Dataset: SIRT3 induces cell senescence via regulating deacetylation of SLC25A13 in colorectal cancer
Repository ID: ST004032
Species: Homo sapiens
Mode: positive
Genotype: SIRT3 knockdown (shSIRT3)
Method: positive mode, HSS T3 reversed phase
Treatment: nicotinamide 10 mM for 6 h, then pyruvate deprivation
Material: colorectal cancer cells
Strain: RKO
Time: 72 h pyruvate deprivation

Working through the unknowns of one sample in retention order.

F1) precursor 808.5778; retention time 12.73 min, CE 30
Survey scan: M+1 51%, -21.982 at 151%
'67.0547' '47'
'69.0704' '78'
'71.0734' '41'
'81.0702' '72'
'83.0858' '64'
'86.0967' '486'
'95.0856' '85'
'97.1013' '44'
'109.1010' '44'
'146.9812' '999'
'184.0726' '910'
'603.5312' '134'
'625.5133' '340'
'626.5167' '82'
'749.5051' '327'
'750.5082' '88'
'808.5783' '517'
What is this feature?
Peaks explained: 603.5312 C37H72NaO4+, 146.9812 C2H5NaO4P+, 86.0967 C5H12N+. Tentative composition C44H84NNaO8P+. (p = 0.77)

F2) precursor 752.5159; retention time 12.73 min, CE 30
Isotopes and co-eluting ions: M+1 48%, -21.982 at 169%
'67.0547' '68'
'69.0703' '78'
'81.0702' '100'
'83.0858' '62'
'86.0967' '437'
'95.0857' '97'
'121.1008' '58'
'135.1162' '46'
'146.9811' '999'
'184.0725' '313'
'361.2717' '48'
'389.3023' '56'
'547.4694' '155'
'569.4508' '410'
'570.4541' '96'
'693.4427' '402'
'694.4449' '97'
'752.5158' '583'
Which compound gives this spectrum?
Ion C40H76NNaO8P+, likely [M+Na]+ of C40H76NO8P; structure open. Likely class: Glycerophospholipids. (p = 0.86)

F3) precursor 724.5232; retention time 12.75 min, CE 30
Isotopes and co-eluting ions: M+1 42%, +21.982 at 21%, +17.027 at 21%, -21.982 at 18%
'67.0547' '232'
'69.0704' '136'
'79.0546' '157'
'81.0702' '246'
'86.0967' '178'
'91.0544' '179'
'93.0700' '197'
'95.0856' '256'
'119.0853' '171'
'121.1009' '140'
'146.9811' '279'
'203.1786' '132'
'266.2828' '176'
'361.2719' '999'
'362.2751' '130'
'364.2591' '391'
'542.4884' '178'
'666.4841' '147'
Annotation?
A weak lead: PE O-36:5, C41H74NO7P, [M+H]+. (p = 0.51)

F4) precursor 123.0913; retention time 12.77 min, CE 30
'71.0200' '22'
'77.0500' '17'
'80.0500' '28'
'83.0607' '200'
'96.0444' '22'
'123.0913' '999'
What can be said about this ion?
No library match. Tentative formulas, best first: C7H11N2+ (43% of fragment height). Small ions: 83.0607 C4H7N2+. The spectrum may be mixed.

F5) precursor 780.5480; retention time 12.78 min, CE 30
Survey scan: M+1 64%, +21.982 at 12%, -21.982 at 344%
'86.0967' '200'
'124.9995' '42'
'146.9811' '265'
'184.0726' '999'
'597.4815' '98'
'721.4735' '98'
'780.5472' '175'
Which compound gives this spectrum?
Main product ions: 146.9811 C2H5NaO4P+, 86.0967 C5H12N+. Tentative composition C42H80NNaO8P+. Likely class: Glycerophospholipids. (p = 0.62)

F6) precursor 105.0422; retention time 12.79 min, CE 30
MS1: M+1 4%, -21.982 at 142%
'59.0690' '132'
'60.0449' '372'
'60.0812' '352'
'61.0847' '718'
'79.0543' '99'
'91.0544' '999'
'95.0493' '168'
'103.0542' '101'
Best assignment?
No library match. No formula scored well. Small ions: 60.0449 C2H6NO+.

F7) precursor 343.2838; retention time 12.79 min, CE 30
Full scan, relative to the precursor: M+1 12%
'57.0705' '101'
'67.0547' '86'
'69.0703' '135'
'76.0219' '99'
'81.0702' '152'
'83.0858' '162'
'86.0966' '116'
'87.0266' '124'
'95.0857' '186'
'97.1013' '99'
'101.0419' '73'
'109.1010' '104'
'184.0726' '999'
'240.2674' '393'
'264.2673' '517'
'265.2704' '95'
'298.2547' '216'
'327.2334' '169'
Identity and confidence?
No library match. No formula scored well. Small ions: 95.0857 C7H11+, 86.0966 C5H12N+, 83.0858 C6H11+, 81.0702 C6H9+, 69.0703 C5H9+.

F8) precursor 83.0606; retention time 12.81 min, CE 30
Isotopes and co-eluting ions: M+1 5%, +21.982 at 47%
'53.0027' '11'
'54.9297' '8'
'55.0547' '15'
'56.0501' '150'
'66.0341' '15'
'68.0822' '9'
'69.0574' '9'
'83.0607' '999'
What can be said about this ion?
Ion C4H7N2+, likely [M+H]+ of C4H6N2; structure open. (p = 0.72).
Ranked candidates for C4H6N2 [M+H]+: Fomepizole, Cc1cn[nH]c1, p=23%; 4-methylimidazole, Cc1cnc[nH]1, p=6%; 1-Methylimidazole, Cn1ccnc1, p=5%; 2-Methylimidazole, Cc1ncc[nH]1, p=4%; not listed, p=62%
